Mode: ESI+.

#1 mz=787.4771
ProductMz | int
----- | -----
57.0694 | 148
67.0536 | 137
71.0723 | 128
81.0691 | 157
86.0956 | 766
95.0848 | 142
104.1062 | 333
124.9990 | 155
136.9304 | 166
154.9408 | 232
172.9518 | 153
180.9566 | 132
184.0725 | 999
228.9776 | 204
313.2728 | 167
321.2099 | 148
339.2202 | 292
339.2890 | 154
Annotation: By mass alone: 104.1062 C5H14NO+, 95.0848 C7H11+, 86.0956 C5H12N+, 81.0691 C6H9+, 67.0536 C5H7+, 57.0694 C4H9+. Often a marker: 104.1062 (choline); isomers are possible. Formula: undetermined. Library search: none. Elutes at 17.5 min.

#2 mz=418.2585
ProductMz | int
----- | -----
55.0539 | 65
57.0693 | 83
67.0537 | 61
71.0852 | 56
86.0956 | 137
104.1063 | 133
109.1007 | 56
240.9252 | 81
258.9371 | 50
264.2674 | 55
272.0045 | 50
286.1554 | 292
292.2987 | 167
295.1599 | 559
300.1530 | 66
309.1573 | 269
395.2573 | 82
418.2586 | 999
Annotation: By mass alone: 109.1007 C8H13+, 104.1063 C5H14NO+, 86.0956 C5H12N+, 71.0852 C5H11+, 67.0537 C5H7+, 57.0693 C4H9+, 55.0539 C4H7+. Often a marker: 104.1063 (choline), 86.0956 (leucine or isoleucine immonium); isomers are possible. Formula: undetermined. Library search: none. Elutes at 17.5 min.

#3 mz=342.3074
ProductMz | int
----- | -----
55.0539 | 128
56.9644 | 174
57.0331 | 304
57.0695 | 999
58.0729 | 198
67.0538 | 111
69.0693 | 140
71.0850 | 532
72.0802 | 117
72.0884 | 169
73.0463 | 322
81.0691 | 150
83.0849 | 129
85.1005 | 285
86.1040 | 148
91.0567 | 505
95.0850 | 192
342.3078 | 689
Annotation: Probably MG 18:0, C21H42O4, as [M+H-H2O]+. What was isolated is the M+1 isotope of that ion. Elutes at 17.5 min.

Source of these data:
Organism: Homo sapiens
Acquired on: Orbitrap Fusion Lumos
Study design: Reference plasma materials (RM 8231 Frozen Human Plasma Suite and SRM 1950) were analysed by LC-MS metabolomics for quality assurance. The suite has several plasma materials measured in replicate, with experimental blanks.
Group: suite 1 material C
Extract: cold ethanol protein precipitation
Method: C18 HSS T3, positive mode
Material: plasma (NIST RM 8231 suite)
Dataset: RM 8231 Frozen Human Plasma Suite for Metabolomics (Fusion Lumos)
